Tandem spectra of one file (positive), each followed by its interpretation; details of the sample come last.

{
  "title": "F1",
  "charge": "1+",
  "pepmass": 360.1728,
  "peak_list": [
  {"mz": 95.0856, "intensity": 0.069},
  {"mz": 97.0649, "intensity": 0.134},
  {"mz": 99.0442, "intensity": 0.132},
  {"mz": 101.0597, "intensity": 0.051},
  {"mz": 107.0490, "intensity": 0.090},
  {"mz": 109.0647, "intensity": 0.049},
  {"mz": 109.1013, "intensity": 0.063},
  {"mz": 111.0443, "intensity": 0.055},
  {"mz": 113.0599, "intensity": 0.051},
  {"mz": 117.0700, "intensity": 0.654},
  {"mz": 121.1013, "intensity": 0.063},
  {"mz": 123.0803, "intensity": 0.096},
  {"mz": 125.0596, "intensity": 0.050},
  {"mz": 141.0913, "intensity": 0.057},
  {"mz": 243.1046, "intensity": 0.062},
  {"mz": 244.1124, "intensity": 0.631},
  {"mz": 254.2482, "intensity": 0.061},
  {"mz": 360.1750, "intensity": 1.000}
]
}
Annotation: Candidate ion formulas, none certain: C20H27NO3P+ (96% of fragment height). The first would be C20H26NO3P as [M+H]+. Under C20H27NO3P+: assigned ions: 244.1124 C18H14N+, 121.1013 C9H13+, 117.0700 C9H9+, 109.1013 C8H13+, 95.0856 C7H11+. Observed at 245 s.

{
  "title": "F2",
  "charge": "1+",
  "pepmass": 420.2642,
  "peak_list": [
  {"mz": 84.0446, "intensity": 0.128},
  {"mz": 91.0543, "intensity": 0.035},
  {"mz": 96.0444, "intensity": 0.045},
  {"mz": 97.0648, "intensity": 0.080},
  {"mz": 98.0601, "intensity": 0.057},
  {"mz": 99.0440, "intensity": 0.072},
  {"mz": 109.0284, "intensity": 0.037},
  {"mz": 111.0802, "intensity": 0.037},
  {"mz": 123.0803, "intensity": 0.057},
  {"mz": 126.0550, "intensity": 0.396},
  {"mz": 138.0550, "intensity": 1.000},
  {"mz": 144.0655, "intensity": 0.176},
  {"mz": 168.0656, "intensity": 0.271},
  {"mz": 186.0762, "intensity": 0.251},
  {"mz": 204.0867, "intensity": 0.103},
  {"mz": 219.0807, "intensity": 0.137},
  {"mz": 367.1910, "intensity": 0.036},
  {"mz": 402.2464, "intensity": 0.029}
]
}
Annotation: Small ions: 144.0655 C6H10NO3+, 84.0446 C4H6NO+. Observed at 246 s.

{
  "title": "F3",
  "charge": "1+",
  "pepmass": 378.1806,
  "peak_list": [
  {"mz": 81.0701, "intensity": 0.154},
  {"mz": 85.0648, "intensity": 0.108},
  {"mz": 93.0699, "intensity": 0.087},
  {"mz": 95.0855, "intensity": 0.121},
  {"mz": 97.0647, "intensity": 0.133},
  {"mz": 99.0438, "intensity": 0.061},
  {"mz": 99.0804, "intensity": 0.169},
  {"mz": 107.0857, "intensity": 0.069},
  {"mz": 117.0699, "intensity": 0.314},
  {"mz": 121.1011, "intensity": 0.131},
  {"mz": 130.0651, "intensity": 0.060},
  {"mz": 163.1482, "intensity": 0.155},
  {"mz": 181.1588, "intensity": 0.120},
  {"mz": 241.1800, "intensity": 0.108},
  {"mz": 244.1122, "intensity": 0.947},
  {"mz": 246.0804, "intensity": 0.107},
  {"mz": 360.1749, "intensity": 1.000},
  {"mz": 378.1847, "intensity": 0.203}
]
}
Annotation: Small ions: 163.1482 C12H19+, 130.0651 C9H8N+, 121.1011 C9H13+, 117.0699 C9H9+, 107.0857 C8H11+, 95.0855 C7H11+, 93.0699 C7H9+, 81.0701 C6H9+. Observed at 246 s.

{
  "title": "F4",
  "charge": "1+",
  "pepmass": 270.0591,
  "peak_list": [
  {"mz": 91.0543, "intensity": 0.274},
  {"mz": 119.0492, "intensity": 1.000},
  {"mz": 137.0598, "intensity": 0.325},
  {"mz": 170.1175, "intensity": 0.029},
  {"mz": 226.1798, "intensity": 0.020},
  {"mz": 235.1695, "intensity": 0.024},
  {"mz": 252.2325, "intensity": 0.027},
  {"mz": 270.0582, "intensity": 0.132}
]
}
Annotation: Small ions: 91.0543 C7H7+. Candidate ion formulas, none certain: C15H12NO2S+ (68% of fragment height); C9H13NNaO7+ (68% of fragment height). Observed at 247 s.

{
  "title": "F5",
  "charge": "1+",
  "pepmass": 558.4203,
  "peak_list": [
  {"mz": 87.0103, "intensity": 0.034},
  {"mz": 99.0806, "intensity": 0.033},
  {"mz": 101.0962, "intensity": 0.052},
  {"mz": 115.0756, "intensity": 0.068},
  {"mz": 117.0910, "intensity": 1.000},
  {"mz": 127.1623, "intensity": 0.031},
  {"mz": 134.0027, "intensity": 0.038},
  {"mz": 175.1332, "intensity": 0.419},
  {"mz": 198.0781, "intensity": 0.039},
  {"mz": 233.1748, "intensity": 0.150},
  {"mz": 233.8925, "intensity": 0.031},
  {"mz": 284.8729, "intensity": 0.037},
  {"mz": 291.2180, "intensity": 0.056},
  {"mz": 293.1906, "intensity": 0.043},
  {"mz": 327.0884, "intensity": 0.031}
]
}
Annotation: [M+NH4]+ of C27H56O10; best candidate, uncertain: PPG (9), CC(O)COC(C)COC(C)COC(C)COC(C)COC(C)COC(C)COC(C)COC(C)CO. Observed at 247 s.
Fragment ions: m/z 101.0962 C6H13O+; m/z 115.0756 C6H11O2+; m/z 117.0910 C6H13O2+; m/z 175.1332 C9H19O3+; m/z 233.1748 C12H25O4+; m/z 291.2180 C15H31O5+; m/z 293.1906 C21H25O+
Chance of each structure for C27H56O10 [M+NH4]+: 0.66 PPG (9), CC(O)COC(C)COC(C)COC(C)COC(C)COC(C)COC(C)COC(C)COC(C)CO; 0.34 not listed

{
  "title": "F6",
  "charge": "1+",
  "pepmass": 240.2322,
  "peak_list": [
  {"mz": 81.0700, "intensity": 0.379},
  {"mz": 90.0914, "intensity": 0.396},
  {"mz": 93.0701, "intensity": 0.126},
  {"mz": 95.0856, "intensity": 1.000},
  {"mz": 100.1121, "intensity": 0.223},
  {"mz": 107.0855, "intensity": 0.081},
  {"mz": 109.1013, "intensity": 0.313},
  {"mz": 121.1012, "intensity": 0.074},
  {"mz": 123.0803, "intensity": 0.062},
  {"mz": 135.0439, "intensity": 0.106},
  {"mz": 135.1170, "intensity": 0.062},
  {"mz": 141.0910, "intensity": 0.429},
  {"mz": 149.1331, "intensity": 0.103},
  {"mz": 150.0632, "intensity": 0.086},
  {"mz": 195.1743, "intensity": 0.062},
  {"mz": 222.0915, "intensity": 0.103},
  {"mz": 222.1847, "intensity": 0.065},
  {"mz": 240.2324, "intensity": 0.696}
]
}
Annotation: C15H30NO+; most likely C15H29NO as [M+H]+. No structure assigned. Observed at 247 s.
Fragment ions: m/z 81.0700 C6H9+; m/z 90.0914 C4H12NO+; m/z 93.0701 C7H9+; m/z 95.0856 C7H11+; m/z 100.1121 C6H14N+; m/z 107.0855 C8H11+; m/z 109.1013 C8H13+; m/z 121.1012 C9H13+; m/z 195.1743 C13H23O+ (loss of C2H7N); m/z 240.2324 precursor

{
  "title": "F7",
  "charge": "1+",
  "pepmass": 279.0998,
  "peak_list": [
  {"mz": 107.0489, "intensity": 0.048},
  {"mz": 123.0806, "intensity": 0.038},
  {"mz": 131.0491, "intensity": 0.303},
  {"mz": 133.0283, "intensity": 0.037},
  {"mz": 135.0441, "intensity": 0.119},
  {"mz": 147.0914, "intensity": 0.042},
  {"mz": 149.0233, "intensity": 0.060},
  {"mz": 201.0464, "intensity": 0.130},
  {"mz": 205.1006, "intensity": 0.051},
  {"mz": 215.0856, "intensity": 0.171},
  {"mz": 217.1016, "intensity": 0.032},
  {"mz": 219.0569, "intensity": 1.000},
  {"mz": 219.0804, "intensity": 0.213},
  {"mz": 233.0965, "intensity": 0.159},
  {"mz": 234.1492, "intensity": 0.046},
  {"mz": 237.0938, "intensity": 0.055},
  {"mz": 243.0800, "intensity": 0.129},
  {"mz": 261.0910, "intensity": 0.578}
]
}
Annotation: Neutral losses: 2 H2O to 243.0800. Candidate ion formulas, none certain: C10H19N2O5S+ (93% of fragment height); C13H16ClN4O+ (71% of fragment height). Observed at 248 s.

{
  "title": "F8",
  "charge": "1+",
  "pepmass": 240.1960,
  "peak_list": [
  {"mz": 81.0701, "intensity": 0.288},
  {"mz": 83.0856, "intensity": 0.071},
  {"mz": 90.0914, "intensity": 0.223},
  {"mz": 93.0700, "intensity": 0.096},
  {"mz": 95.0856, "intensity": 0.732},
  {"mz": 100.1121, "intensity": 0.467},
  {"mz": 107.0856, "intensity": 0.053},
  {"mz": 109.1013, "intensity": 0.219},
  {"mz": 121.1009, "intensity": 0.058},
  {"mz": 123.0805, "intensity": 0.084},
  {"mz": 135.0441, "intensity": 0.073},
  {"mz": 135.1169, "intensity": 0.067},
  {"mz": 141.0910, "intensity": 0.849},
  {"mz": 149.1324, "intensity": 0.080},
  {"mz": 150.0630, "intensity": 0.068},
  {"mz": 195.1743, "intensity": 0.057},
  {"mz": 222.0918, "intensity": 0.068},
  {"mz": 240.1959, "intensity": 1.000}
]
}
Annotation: Tentative composition C14H26NO2+. This scan alone may not settle the call. Observed at 248 s.
Fragment ions: m/z 81.0701 C6H9+; m/z 83.0856 C6H11+; m/z 90.0914 C4H12NO+; m/z 93.0700 C7H9+; m/z 95.0856 C7H11+; m/z 100.1121 C6H14N+; m/z 107.0856 C8H11+; m/z 109.1013 C8H13+; m/z 121.1009 C9H13+; m/z 135.1169 C10H15+; m/z 141.0910 C8H13O2+ (loss of C6H13N); m/z 149.1324 C11H17+ (loss of C3H9NO2); m/z 195.1743 C13H23O+ (loss of CH3NO); m/z 240.1959 precursor

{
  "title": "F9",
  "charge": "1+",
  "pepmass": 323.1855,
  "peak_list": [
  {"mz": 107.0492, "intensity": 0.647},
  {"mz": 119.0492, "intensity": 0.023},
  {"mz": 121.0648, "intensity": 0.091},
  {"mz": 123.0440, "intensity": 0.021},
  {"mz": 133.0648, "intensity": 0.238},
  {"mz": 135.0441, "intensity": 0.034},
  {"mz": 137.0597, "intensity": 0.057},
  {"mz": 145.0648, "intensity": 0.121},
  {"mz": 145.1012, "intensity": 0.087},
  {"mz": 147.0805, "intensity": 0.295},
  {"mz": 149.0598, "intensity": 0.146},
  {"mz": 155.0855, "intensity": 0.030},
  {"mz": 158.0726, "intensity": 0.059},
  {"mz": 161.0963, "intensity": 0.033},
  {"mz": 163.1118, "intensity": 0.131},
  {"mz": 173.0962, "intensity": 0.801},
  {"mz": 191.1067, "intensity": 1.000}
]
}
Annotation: C18H27O5+; most likely C18H26O5 as [M+H]+. No structure assigned. Observed at 249 s.
Fragment ions: m/z 107.0492 C7H7O+; m/z 121.0648 C8H9O+; m/z 133.0648 C9H9O+; m/z 137.0597 C8H9O2+; m/z 145.0648 C10H9O+; m/z 145.1012 C11H13+; m/z 147.0805 C10H11O+; m/z 149.0598 C9H9O2+; m/z 163.1118 C11H15O+; m/z 173.0962 C12H13O+; m/z 191.1067 C12H15O2+

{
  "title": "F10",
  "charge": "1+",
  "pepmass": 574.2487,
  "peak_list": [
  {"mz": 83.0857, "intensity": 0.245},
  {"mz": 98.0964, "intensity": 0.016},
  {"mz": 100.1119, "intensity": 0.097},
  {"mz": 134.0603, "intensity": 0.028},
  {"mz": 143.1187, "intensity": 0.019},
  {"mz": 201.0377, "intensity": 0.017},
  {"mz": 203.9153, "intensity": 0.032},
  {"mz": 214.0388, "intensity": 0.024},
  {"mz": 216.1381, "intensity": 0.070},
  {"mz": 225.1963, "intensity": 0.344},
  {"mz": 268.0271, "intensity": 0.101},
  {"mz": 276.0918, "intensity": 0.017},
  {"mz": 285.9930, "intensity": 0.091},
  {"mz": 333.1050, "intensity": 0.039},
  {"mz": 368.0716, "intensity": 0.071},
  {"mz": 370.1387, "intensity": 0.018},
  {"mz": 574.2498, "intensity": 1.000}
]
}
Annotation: Small ions: 143.1187 C7H15N2O+, 100.1119 C6H14N+, 83.0857 C6H11+. Observed at 252 s.

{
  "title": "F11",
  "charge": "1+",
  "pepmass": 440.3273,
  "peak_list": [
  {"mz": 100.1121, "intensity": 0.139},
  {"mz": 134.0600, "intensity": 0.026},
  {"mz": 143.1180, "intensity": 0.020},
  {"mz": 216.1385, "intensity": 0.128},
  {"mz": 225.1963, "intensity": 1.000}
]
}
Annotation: Tentative composition C27H42N3O2+. Observed at 253 s.
Fragment ions: m/z 100.1121 C6H14N+; m/z 216.1385 C14H18NO+; m/z 225.1963 C13H25N2O+

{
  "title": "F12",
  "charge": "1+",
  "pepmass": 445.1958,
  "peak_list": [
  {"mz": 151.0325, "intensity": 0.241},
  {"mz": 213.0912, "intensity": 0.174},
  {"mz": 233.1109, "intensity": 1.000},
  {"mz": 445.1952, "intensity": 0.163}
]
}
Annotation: Candidate ion formulas, none certain: C27H29N2O2S+ (96% of fragment height). Observed at 253 s.

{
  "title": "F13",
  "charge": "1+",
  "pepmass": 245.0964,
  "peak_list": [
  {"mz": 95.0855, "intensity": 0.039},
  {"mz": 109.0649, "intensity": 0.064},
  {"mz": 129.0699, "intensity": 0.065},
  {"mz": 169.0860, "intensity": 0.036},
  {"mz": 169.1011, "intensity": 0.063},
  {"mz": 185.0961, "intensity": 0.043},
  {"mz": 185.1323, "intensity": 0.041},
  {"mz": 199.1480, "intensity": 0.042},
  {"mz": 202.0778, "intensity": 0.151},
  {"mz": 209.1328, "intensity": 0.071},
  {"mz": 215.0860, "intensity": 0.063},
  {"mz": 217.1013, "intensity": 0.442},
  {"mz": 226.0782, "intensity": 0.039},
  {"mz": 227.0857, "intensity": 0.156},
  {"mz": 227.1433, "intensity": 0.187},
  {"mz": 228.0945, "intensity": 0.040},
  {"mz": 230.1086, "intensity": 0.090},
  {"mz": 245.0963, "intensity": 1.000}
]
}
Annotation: C18H13O+; most likely C18H12O as [M+H]+. No structure assigned. Observed at 256 s.
Fragment ions: m/z 129.0699 C10H9+; m/z 202.0778 C16H10+•; m/z 215.0860 C17H11+ (loss of CH2O); m/z 217.1013 C17H13+ (loss of CO); m/z 227.0857 C18H11+ (loss of H2O); m/z 245.0963 precursor

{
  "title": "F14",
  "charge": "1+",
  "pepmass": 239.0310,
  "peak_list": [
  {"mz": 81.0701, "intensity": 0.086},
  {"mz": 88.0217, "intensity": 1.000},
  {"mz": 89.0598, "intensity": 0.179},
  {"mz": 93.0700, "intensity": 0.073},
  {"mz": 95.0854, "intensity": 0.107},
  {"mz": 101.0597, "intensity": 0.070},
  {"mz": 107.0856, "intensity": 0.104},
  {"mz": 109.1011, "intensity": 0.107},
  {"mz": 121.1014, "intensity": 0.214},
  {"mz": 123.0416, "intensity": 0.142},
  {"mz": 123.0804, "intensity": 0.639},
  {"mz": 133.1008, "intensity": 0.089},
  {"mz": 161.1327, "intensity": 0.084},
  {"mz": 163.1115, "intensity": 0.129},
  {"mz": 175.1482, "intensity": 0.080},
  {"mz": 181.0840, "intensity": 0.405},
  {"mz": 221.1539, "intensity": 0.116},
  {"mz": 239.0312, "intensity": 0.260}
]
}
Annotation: Small ions: 89.0598 C4H9O2+, 81.0701 C6H9+. Observed at 256 s.

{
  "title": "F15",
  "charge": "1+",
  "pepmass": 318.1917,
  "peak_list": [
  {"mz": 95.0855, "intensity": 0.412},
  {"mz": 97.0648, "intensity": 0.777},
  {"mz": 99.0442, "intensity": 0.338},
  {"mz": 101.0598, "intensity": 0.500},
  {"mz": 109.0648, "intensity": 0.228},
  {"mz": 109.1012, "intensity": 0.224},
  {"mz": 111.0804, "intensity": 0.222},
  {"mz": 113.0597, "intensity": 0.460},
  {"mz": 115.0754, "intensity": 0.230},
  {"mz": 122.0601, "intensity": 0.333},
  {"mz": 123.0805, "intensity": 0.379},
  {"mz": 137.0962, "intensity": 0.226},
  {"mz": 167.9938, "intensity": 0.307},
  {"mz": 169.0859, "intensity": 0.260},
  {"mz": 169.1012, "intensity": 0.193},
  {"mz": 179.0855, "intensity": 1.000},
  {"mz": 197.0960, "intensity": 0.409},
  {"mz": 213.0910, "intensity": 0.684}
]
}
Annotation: Tentative composition C15H28NO6+. This scan alone may not settle the call. Observed at 257 s.
Fragment ions: m/z 95.0855 C7H11+; m/z 97.0648 C6H9O+; m/z 99.0442 C5H7O2+; m/z 101.0598 C5H9O2+; m/z 109.0648 C7H9O+; m/z 109.1012 C8H13+; m/z 111.0804 C7H11O+; m/z 113.0597 C6H9O2+; m/z 115.0754 C6H11O2+; m/z 137.0962 C9H13O+; m/z 169.0859 C9H13O3+; m/z 169.1012 C13H13+

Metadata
Organism or sample type: Marinobacter
MS platform: Q Exactive
Preparation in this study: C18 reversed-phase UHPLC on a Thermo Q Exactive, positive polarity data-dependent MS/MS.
Run details: treatment: iron 3 mM
Study: Bacterial inhibitory zone exp 20190118
Repository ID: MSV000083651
